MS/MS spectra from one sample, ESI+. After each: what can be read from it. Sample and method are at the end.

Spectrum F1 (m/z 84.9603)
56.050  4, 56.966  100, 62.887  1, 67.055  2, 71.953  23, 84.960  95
Reads as inorganic or metal-containing ion. RT = 226 s Energy setting: 55.

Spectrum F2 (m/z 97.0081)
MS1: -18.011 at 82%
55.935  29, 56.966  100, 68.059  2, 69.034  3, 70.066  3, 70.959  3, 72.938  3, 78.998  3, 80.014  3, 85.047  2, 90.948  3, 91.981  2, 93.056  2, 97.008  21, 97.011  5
Reads as inorganic or metal-containing ion. RT = 226 s Energy setting: 55.

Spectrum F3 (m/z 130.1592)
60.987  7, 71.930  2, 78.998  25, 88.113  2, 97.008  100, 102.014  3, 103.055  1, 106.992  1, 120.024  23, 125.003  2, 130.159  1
Best ion formula, uncertain: C8H20N+. Much of the strong signal is not assigned to this ion. The spectrum may be mixed. RT = 226 s Energy setting: 55.

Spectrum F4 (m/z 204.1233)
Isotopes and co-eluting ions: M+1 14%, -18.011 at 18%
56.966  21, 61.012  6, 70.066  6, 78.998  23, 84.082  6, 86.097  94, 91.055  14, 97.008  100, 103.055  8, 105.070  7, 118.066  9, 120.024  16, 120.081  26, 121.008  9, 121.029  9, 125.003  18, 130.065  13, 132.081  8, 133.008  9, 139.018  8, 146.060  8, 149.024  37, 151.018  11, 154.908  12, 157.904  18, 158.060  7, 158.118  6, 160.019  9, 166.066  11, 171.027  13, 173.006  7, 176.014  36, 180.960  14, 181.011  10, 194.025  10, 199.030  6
The ion is C9H18NO4+. Much of the strong signal is not assigned to this ion. RT = 227 s Energy setting: 55.

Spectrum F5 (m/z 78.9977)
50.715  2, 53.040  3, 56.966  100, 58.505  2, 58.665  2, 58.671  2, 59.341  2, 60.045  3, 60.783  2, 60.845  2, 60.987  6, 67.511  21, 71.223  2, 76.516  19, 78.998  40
Reads as inorganic or metal-containing ion. RT = 227 s Energy setting: 55.

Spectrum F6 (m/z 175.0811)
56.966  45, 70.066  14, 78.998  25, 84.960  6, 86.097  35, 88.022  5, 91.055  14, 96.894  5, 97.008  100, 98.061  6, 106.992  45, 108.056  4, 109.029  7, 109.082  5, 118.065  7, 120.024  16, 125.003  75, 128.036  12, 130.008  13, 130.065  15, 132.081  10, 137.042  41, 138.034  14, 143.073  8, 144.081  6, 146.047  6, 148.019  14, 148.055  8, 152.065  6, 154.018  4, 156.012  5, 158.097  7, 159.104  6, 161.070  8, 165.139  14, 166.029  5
No formula scored well. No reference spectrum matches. RT = 228 s Energy setting: 55.

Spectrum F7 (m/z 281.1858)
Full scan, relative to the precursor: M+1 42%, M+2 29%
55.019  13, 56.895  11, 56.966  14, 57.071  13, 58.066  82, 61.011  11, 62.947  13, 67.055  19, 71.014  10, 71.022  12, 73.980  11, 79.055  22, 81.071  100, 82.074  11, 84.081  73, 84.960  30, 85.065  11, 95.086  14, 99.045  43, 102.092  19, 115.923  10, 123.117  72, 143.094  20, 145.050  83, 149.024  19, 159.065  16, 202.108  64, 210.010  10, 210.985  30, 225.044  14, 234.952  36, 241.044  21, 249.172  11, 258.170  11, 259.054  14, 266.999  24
Low-mass fragments fit 123.117 C9H15+, 102.092 C5H12NO+, 99.045 C5H7O2+, 95.086 C7H11+, 85.065 C5H9O+, 84.081 C5H10N+, 81.071 C6H9+, 79.055 C6H7+. Commonly read as 84.081 (lysine or pipecolate immonium), though other structures fit. No formula scored well. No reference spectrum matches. RT = 228 s Energy setting: 55.

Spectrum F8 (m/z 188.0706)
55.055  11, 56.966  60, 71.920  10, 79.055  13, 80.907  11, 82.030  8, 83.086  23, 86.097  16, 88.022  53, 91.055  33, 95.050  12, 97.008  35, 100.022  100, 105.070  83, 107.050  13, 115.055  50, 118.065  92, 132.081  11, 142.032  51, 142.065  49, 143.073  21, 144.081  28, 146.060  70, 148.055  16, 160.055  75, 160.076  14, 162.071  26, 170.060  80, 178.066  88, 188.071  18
The ion is C11H10NO2+. The spectrum may be mixed. RT = 228 s Energy setting: 55.

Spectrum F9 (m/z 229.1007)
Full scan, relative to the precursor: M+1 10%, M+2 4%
70.066  13 C4H8N+, 82.066  1, 84.045  4 C4H6NO+, 86.061  1, 86.097  2, 97.076  1, 98.061  1, 102.055  1, 108.045  2, 114.055  1, 125.071  47 C6H9N2O+, 126.074  1, 153.102  11 C8H13N2O+, 155.900  2, 158.027  4, 172.007  4, 181.097  100 C9H13N2O2+, 182.101  5, 183.092  1, 184.043  1, 212.038  9
Tentatively cyclo(methionylpropyl), CSCCC1NC(=O)C2CCCN2C1=O or a related isomer (C10H16N2O2S, [M+H]+). RT = 229 s Energy setting: 55.
Structure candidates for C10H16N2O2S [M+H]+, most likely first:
  cyclo(methionylpropyl), CSCCC1NC(=O)C2CCCN2C1=O 59%
  other 41%

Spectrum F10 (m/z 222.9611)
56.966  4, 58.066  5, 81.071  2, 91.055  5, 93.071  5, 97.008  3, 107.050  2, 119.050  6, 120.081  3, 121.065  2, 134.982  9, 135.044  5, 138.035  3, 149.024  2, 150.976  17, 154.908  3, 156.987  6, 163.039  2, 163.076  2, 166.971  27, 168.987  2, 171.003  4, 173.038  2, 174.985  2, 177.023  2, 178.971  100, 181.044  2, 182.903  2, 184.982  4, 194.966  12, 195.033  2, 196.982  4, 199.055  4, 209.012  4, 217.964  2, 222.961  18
Reads as inorganic or metal-containing ion. RT = 230 s Energy setting: 55.

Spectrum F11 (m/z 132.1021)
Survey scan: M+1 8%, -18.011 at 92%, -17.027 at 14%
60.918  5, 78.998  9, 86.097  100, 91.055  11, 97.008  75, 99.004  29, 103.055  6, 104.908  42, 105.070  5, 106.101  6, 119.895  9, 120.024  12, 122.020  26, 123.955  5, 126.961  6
C6H14NO2+; most likely C6H13NO2 as [M+H]+. No structure assigned. Much of the strong signal is not assigned to this ion. RT = 231 s Energy setting: 55.

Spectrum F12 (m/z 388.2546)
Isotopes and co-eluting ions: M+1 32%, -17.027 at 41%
70.066  37, 73.029  60 C3H5O2+, 81.071  45 C6H9+, 84.082  54, 86.097  37, 89.060  100 C4H9O2+, 99.045  97 C5H7O2+, 123.117  57 C9H15+, 130.065  35, 130.087  40, 145.050  47 C6H9O4+, 159.065  100 C7H11O4+, 255.735  35, 265.897  37, 295.010  43, 344.376  36
Best ion formula, uncertain: C16H38NO9+. This scan alone may not settle the call. RT = 232 s Energy setting: 55.

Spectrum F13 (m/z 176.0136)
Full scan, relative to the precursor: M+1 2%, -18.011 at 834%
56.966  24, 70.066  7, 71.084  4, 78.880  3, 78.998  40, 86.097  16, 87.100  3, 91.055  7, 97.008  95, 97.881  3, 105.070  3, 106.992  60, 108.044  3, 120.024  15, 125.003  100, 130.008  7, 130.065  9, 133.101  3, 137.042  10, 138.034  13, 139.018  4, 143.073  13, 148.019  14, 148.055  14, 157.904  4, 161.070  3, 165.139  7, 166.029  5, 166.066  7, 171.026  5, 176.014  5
Mass differences fit CO to 148.019. No formula scored well. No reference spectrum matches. RT = 232 s Energy setting: 55.

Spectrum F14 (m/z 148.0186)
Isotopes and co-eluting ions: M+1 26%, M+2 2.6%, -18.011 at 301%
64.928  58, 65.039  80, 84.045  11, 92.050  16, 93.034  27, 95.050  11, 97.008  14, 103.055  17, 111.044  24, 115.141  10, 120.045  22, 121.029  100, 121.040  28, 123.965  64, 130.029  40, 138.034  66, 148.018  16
No formula scored well. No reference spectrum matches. RT = 233 s Energy setting: 55.

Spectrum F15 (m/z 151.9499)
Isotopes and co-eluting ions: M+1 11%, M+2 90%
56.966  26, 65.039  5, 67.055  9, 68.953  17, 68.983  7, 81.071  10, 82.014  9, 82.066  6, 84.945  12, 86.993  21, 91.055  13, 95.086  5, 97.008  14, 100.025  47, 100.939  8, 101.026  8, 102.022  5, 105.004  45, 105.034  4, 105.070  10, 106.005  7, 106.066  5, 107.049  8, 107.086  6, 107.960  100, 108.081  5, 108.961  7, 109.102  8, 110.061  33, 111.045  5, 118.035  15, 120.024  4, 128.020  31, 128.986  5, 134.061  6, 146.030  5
Mass differences fit CO2 to 107.960. No formula scored well. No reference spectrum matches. RT = 233 s Energy setting: 55.

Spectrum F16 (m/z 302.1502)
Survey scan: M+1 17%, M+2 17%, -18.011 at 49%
70.066  30 C4H8N+, 81.071  7 C6H9+, 84.081  6 C5H10N+, 84.886  3, 84.960  6, 86.097  4, 91.055  5 C7H7+, 97.008  3, 99.909  3, 102.092  7 C5H12NO+, 114.055  12 C5H8NO2+, 116.071  9 C5H10NO2+, 120.081  3, 125.071  4, 130.065  100 C9H8N+, 131.068  6, 132.081  43 C9H10N+, 141.902  4, 142.065  7 C10H8N+, 144.081  8 C10H10N+, 145.050  5, 151.024  4, 159.092  72 C10H11N2+, 160.075  4, 170.060  23 C11H8NO+, 185.071  17 C11H9N2O+, 211.086  20, 212.090  5, 220.087  5 C14H10N3+, 239.082  5 C14H11N2O2+, 247.086  4, 275.071  9, 283.108  4, 293.081  5
Tentatively trp-pro, NC(Cc1c[nH]c2ccccc12)C(=O)N1CCCC1C(=O)O or a related isomer (C16H19N3O3, [M+H]+). Likely class: Carboxylic acids and derivatives. RT = 234 s Energy setting: 55.
Structure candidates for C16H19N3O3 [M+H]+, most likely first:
  trp-pro, NC(Cc1c[nH]c2ccccc12)C(=O)N1CCCC1C(=O)O 61%
  other 39%

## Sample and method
Species: Bacteroides thetaiotaomicron
Instrument: Thermo Q-Exactive HF
Study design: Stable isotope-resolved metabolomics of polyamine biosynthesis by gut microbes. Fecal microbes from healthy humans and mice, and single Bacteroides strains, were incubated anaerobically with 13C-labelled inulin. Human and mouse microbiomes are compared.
Sample: method: Fmoc-derivatization-LC-HRMS; time: 24 h; strain: ATCC 29148; treatment: 13C-labelled inulin tracer; material: microbial cells
Project: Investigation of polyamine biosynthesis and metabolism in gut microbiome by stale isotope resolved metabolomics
